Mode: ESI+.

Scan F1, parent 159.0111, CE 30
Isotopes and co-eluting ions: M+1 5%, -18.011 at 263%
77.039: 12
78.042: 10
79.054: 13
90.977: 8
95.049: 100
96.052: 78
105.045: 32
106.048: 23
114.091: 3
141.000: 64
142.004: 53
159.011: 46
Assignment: Benzenesulfonic acid, O=S(=O)(O)c1ccccc1; C6H6O3S, [M+H]+. No standard was run. Eluted at 545 s.

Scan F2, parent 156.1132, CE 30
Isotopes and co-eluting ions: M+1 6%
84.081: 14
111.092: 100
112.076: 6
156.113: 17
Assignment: Ion C7H14N3O+, likely [M+H]+ of C7H13N3O; structure open. Class: Carboxylic acids and derivatives. Eluted at 545 s.
Peak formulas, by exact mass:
- 156.113 C7H14N3O+ precursor
- 112.076 C6H10NO+ (CH4N2 lost)
- 111.092 C6H11N2+ (CH3NO lost)
- 84.081 C5H10N+ (C2H4N2O lost)

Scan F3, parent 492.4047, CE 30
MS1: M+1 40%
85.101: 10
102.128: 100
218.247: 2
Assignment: Best ion formula, uncertain: C30H54NO4+. Eluted at 546 s.
Peak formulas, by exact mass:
- 102.128 C6H16N+
- 85.101 C6H13+

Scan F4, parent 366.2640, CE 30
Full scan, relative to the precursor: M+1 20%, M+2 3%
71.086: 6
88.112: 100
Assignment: Best ion formula, uncertain: C21H36NO4+. Eluted at 546 s.
Peak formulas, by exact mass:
- 88.112 C5H14N+
- 71.086 C5H11+

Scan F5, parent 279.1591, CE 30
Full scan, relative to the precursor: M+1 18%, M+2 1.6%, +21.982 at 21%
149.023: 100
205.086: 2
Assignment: Tentatively Dibutyl phthalate, CCCCOC(=O)c1ccccc1C(=O)OCCCC or a related isomer (C16H22O4, [M+H]+). Class: Benzene and substituted derivatives. Eluted at 546 s.
Chance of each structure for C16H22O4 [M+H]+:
- 44% Dibutyl phthalate, CCCCOC(=O)c1ccccc1C(=O)OCCCC
- 6% Diisobutyl phthalate, CC(C)COC(=O)c1ccccc1C(=O)OCC(C)C
- 5% Octyl hydrogen phthalate, CCCCCCCCOC(=O)c1ccccc1C(=O)O
- 45% something else
Peak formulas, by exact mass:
- 149.023 C8H5O3+

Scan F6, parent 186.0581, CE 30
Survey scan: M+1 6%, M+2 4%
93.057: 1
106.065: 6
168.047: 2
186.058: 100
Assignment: Best ion formula, uncertain: C8H12NO2S+. The call may need more than this one scan. Eluted at 547 s.
Peak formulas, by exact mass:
- 186.058 C8H12NO2S+ precursor
- 168.047 C8H10NOS+ (H2O lost)
- 106.065 C7H8N+ (CH4O2S lost)
- 93.057 C6H7N+•

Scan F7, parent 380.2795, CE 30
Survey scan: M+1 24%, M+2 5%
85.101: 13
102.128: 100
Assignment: Best ion formula, uncertain: C22H38NO4+. Eluted at 548 s.
Peak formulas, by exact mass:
- 102.128 C6H16N+
- 85.101 C6H13+

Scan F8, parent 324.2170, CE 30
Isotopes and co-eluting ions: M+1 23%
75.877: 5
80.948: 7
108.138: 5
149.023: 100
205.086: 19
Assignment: Ion C18H30NO4+, likely [M+NH4]+ of C18H26O4; structure open. Class: Benzene and substituted derivatives. Eluted at 548 s.
Chance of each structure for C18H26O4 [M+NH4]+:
- 12% 1-O-butyl 2-O-hexyl benzene-1,2-dicarboxylate, CCCCCCOC(=O)c1ccccc1C(=O)OCCCC
- 88% something else
Peak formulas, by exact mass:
- 149.023 C8H5O3+

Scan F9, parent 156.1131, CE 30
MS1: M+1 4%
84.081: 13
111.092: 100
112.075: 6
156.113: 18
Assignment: Ion C7H14N3O+, likely [M+H]+ of C7H13N3O; structure open. Class: Carboxylic acids and derivatives. Eluted at 548 s.
Peak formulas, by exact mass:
- 156.113 C7H14N3O+ precursor
- 112.075 C6H10NO+ (CH4N2 lost)
- 111.092 C6H11N2+ (CH3NO lost)
- 84.081 C5H10N+ (C2H4N2O lost)

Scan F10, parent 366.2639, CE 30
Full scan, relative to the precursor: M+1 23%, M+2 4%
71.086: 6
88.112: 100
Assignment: Best ion formula, uncertain: C21H36NO4+. Eluted at 548 s.
Peak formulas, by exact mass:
- 88.112 C5H14N+
- 71.086 C5H11+

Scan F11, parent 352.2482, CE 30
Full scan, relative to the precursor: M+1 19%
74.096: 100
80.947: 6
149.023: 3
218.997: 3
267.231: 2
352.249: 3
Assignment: Best ion formula, uncertain: C20H34NO4+. Eluted at 549 s.
Peak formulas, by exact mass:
- 352.249 C20H34NO4+ precursor
- 74.096 C4H12N+

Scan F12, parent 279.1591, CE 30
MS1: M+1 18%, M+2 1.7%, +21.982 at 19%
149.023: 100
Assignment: Tentatively Dibutyl phthalate, CCCCOC(=O)c1ccccc1C(=O)OCCCC or a related isomer (C16H22O4, [M+H]+). Class: Benzene and substituted derivatives. Eluted at 549 s.
Chance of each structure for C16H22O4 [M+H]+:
- 44% Dibutyl phthalate, CCCCOC(=O)c1ccccc1C(=O)OCCCC
- 5% Diisobutyl phthalate, CC(C)COC(=O)c1ccccc1C(=O)OCC(C)C
- 5% Octyl hydrogen phthalate, CCCCCCCCOC(=O)c1ccccc1C(=O)O
- 46% something else
Peak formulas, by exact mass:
- 149.023 C8H5O3+

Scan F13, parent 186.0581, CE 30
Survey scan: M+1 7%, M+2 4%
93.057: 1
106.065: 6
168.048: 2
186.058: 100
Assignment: Best ion formula, uncertain: C8H12NO2S+. The call may need more than this one scan. Eluted at 549 s.
Peak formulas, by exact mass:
- 186.058 C8H12NO2S+ precursor
- 168.048 C8H10NOS+ (H2O lost)
- 106.065 C7H8N+ (CH4O2S lost)
- 93.057 C6H7N+•

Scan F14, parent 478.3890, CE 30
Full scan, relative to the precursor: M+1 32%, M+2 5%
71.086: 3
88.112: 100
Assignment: Best ion formula, uncertain: C29H52NO4+. Eluted at 550 s.
Peak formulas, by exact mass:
- 88.112 C5H14N+

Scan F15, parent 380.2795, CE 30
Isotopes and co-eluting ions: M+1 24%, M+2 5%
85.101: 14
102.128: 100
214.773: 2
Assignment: Best ion formula, uncertain: C22H38NO4+. Eluted at 550 s.
Peak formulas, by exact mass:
- 102.128 C6H16N+
- 85.101 C6H13+

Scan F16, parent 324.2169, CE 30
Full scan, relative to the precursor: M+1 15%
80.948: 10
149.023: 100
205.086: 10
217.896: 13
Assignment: Ion C18H30NO4+, likely [M+NH4]+ of C18H26O4; structure open. Class: Benzene and substituted derivatives. Eluted at 550 s.
Chance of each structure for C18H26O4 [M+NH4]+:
- 12% 1-O-butyl 2-O-hexyl benzene-1,2-dicarboxylate, CCCCCCOC(=O)c1ccccc1C(=O)OCCCC
- 88% something else
Peak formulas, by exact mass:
- 149.023 C8H5O3+

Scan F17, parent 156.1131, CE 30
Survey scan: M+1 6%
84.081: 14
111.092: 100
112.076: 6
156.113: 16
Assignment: Ion C7H14N3O+, likely [M+H]+ of C7H13N3O; structure open. Class: Carboxylic acids and derivatives. Eluted at 551 s.
Peak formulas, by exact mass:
- 156.113 C7H14N3O+ precursor
- 112.076 C6H10NO+ (CH4N2 lost)
- 111.092 C6H11N2+ (CH3NO lost)
- 84.081 C5H10N+ (C2H4N2O lost)

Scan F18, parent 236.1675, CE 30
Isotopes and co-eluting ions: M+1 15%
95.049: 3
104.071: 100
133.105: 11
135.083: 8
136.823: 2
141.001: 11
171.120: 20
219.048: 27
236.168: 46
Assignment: By mass alone: 104.071 C4H10NO2+. Formula candidates: C11H26NO2S+ (56% of fragment height). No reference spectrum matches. Eluted at 551 s.

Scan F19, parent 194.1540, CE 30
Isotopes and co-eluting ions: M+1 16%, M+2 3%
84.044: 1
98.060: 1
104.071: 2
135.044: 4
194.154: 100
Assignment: Best ion formula, uncertain: C12H20NO+. The call may need more than this one scan. Eluted at 551 s.

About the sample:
Organism or sample type: Homo sapiens
Acquired on: Thermo Q Exactive HF hybrid Orbitrap
Study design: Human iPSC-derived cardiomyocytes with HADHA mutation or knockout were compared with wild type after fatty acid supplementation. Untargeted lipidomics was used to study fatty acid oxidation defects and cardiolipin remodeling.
Treatment: fatty acid supplementation
Time: 12 days
Material: iPSC-derived cardiomyocytes
Genotype: wild type
Method: reversed phase C18, positive mode
Mass range: lowmz
Study: TFPa/HADHA is required for fatty acid beta-oxidation and cardiolipin re-modeling in human cardiomyocytes (part-I)
Accession: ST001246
